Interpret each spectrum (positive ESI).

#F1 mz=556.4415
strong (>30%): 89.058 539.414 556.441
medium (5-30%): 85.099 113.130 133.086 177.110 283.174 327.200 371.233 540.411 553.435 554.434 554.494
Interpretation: C28H62NO9+; most likely C28H58O9 as [M+NH4]+. No structure assigned. RT = 9.1 min

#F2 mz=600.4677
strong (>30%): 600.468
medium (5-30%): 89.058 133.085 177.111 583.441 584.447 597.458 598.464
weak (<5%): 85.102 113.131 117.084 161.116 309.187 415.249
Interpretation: No confident match or formula. RT = 9.1 min

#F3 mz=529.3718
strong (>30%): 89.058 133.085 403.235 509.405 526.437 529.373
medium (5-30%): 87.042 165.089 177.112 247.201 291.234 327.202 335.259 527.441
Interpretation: Tentative composition C29H53O8+. RT = 8.9 min

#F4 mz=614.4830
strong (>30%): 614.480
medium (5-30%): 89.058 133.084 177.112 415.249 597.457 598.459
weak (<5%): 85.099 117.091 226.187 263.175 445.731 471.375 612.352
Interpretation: Low-mass fragments fit 117.091 C6H13O2+. RT = 9.0 min

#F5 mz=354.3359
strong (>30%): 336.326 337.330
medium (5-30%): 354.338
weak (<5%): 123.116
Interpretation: The ion is C22H44NO2+. RT = 8.9 min

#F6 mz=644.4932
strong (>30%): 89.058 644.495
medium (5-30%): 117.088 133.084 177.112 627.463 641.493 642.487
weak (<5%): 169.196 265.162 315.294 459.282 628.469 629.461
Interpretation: Losses from the precursor: NH3 to 627.463. RT = 9.1 min

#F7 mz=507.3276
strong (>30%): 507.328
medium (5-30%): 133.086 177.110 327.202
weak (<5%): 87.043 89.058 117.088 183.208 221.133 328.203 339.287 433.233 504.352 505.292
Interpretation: Low-mass fragments fit 87.043 C4H7O2+. RT = 8.9 min

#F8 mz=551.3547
strong (>30%): 551.355
medium (5-30%): 89.059 133.085
weak (<5%): 85.098 99.115 [C7H15+] 113.129 155.124 177.110 183.214 209.114 [C10H18NaO3+] 216.099 371.222 548.382 549.348
Interpretation: C29H52NaO8+; most likely C29H52O8 as [M+Na]+. No structure assigned. This ion alone may not settle the call. (p = 0.72). RT = 8.9 min

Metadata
Source given for the study: Sediment community
Mass spectrometer: maXis
Method: maXis
Material: sediment extract
Study: Standards and Controls Relating to Belizean Sediment Metabolome Analysis
